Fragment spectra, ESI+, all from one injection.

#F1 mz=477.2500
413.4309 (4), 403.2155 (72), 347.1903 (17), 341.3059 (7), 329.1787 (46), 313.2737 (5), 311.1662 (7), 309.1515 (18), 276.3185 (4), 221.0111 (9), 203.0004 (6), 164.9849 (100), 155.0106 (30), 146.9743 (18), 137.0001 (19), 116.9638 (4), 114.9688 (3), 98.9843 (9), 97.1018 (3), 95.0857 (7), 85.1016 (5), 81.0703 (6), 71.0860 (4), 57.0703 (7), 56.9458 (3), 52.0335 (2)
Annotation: By mass alone: 95.0857 C7H11+, 81.0703 C6H9+, 57.0703 C4H9+. No confident formula. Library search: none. Eluted at 7.7 min.

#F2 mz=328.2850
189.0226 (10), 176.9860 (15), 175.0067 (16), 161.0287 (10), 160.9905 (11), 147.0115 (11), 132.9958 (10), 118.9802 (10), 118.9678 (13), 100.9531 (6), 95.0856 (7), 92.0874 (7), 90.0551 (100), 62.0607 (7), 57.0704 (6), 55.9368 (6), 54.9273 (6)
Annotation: Fragment formulas: 95.0856 C7H11+, 90.0551 C3H8NO2+, 62.0607 C2H8NO+, 57.0704 C4H9+. Ion C19H38NO3+, likely [M+H]+ of C19H37NO3; structure open. Class: Carboxylic acids and derivatives. (p = 0.80). Eluted at 7.5 min.
Structure candidates for C19H37NO3 [M+H]+, most likely first: Ala-C16:0, CCCCCCCCCCCCCCCC(=O)NC(C)C(=O)O: 44%; 2-[hexadecanoyl(methyl)amino]acetic acid, CCCCCCCCCCCCCCCC(=O)N(C)CC(=O)O: 11%; other: 45%

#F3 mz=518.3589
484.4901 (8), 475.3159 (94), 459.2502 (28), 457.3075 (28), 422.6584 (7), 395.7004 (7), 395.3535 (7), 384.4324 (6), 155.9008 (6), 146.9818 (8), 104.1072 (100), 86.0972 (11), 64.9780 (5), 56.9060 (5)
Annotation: Peaks explained: 475.3159 C23H49NaO6P+, 457.3075 C23H47NaO5P+, 146.9818 C2H5NaO4P+, 104.1072 C5H14NO+, 86.0972 C5H12N+. Ion C25H54NNaO6P+, likely [M+Na]+ of C25H54NO6P; structure open. Class: Glycerophospholipids. (p = 0.82). Eluted at 7.7 min.

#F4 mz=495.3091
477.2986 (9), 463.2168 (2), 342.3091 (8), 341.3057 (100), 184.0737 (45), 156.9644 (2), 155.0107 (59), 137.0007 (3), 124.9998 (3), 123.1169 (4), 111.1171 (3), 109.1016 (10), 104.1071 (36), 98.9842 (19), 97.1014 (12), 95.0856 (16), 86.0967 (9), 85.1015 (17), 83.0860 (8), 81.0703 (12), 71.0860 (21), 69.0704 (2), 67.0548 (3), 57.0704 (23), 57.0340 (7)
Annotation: By mass alone: 104.1071 C5H14NO+, 71.0860 C5H11+, 57.0704 C4H9+. No confident formula. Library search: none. Eluted at 7.5 min.

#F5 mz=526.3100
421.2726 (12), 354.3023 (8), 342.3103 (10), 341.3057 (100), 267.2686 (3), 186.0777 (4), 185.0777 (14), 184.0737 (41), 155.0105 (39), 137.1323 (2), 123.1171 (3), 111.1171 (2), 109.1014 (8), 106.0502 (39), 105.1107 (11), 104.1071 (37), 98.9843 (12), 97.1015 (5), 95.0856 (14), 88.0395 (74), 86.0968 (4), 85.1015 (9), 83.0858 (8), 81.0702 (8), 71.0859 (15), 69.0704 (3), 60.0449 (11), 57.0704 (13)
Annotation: By mass alone: 106.0502 C3H8NO3+, 104.1071 C5H14NO+, 88.0395 C3H6NO2+. No confident formula. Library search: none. Eluted at 7.7 min.

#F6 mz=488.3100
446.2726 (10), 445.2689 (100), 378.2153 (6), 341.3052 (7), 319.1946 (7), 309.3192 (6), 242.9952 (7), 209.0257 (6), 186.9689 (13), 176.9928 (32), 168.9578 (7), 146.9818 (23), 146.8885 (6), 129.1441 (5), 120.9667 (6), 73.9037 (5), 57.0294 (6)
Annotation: Best ion formula, uncertain: C23H48NNaO6P+. Class: Glycerophospholipids. A better scan would help confirm this. (p = 0.88). Eluted at 7.0 min.

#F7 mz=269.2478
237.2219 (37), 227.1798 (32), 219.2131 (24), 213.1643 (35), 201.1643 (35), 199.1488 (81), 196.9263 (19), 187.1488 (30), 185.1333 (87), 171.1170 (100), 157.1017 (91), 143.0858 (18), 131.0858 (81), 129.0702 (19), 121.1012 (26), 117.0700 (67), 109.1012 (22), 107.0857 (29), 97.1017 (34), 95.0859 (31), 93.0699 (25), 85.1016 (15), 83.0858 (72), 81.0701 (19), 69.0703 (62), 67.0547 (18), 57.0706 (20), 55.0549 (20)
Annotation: Mass differences fit CH4O to 237.2219. Fragments: 237.2219 C16H29O+, 83.0858 C6H11+, 69.0703 C5H9+. The ion is C17H33O2+. Eluted at 7.3 min.

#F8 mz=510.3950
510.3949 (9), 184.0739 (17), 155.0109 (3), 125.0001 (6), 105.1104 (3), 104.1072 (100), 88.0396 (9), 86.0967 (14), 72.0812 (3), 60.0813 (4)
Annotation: Fragment formulas: 184.0739 C5H15NO4P+, 125.0001 C2H6O4P+, 104.1072 C5H14NO+, 88.0396 C3H6NO2+, 86.0967 C5H12N+. Ion C26H57NO6P+, likely [M+H]+ of C26H56NO6P; structure open. Class: Glycerophospholipids. (p = 0.89). Eluted at 7.1 min.

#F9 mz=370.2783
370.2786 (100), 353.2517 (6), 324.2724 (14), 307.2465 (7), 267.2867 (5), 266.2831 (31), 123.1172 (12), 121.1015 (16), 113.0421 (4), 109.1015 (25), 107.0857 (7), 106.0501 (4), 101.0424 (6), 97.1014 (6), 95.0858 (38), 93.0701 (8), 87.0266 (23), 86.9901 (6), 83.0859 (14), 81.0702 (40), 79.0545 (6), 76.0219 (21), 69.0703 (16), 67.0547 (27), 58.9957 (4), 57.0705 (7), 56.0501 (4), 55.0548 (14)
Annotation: Mass differences fit NH3 to 353.2517, CH2O2 to 324.2724. Main product ions: 95.0858 C7H11+, 81.0702 C6H9+. Best ion formula, uncertain: C21H40NO2S+. (p = 0.66). Eluted at 7.2 min.
Structure candidates for C21H39NO2S [M+H]+, most likely first: CCCCCCCCC=CCCCCCCCC1NC(C(=O)O)CS1 (in silico): 16%; other: 84%

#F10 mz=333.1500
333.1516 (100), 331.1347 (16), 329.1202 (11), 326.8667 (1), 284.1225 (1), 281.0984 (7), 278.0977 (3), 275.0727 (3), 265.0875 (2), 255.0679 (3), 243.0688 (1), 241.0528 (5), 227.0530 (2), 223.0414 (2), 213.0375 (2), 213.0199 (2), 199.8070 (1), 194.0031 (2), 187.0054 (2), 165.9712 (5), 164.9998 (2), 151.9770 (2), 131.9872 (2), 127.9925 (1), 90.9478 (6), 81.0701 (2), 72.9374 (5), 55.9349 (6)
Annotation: Probably not a sample metabolite as such: iron adduct ion, FeC16H27N3O+. (p = 0.70). Eluted at 7.5 min.

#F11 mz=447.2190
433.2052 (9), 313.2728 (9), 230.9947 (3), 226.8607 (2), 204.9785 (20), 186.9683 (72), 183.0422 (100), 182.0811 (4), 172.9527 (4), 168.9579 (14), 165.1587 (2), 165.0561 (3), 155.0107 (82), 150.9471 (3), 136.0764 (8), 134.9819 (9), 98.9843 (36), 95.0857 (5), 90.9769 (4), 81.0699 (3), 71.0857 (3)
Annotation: By mass alone: 136.0764 C8H10NO+, 95.0857 C7H11+. No confident formula. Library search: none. Eluted at 7.7 min.

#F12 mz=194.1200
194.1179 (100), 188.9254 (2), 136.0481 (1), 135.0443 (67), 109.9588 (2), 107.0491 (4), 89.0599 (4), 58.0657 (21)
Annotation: Peaks explained: 135.0443 C8H7O2+, 107.0491 C7H7O+, 58.0657 C3H8N+. Ion C11H16NO2+, likely [M+H]+ of C11H15NO2; structure open. (p = 0.90). Eluted at 7.0 min.
Structure candidates for C11H15NO2 [M+H]+, most likely first: Butyl 4-aminobenzoate, CCCCOC(=O)c1ccc(N)cc1: 30%; pentyl pyridine-4-carboxylate, CCCCCOC(=O)c1ccncc1: 7%; other: 63%

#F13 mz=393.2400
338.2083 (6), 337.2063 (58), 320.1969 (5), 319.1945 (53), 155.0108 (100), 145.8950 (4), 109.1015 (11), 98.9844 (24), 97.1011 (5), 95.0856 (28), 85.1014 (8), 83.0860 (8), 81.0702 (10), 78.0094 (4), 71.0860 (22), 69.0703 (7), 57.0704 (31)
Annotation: Fragment formulas: 155.0108 C3H8O5P+, 109.1015 C8H13+, 98.9844 H4O4P+, 95.0856 C7H11+, 71.0860 C5H11+, 57.0704 C4H9+. Best ion formula, uncertain: C19H38O6P+. (p = 0.54). Eluted at 7.4 min.
Structure candidates for C19H37O6P [M+H]+, most likely first: CPA(16:0/0:0), CCCCCCCCCCCCCCCC(=O)OCC1COP(=O)(O)O1: 39%; other: 61%

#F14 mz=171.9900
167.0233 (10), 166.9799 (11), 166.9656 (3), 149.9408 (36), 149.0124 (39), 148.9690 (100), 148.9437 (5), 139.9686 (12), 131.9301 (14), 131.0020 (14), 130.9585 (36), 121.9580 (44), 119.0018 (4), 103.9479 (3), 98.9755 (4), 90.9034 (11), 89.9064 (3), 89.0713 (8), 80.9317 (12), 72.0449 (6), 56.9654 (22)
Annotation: Likely inorganic or metal-containing ion. (p = 0.80). Eluted at 7.6 min.

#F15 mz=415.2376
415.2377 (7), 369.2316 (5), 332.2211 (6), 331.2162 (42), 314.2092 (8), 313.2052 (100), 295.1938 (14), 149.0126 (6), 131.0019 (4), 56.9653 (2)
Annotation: Candidate ion formulas, none certain: C19H35N4O4S+, score 0.44. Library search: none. Eluted at 7.6 min.

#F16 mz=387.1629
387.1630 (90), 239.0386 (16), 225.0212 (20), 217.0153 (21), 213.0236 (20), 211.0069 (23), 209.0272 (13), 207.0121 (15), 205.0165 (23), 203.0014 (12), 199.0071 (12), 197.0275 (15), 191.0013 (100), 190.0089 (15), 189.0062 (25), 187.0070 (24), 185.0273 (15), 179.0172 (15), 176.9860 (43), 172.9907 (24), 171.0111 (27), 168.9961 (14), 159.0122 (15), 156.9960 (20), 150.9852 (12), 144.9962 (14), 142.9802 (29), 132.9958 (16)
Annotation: Probably not a sample metabolite as such: calcium adduct ion, CaC16H31N2O4S+. (p = 0.79). Eluted at 7.8 min.

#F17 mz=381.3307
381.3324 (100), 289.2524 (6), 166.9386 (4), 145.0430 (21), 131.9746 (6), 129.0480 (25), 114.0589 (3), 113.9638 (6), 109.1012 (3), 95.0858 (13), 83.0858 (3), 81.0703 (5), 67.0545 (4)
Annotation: By mass alone: 95.0858 C7H11+, 81.0703 C6H9+, 67.0545 C5H7+. No confident formula. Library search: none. Eluted at 7.6 min.

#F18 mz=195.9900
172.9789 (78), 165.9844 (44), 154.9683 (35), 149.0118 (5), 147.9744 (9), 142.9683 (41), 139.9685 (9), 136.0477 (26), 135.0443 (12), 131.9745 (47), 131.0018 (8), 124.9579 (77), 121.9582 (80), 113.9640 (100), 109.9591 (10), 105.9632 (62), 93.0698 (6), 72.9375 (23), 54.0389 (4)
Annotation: Likely inorganic or metal-containing ion. (p = 0.80). Eluted at 7.7 min.

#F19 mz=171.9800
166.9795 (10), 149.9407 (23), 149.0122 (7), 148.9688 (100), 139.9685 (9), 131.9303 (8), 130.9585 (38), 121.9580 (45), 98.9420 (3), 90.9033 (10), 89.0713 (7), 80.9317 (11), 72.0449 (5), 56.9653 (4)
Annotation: Likely inorganic or metal-containing ion. (p = 0.80). Eluted at 7.1 min.

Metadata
Source: Mus musculus
Mass spectrometer: Q Exactive
Extract: methanol-water (1:1)
Method: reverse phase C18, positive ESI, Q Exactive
Title: ABX 3D Mouse Plates 1-16
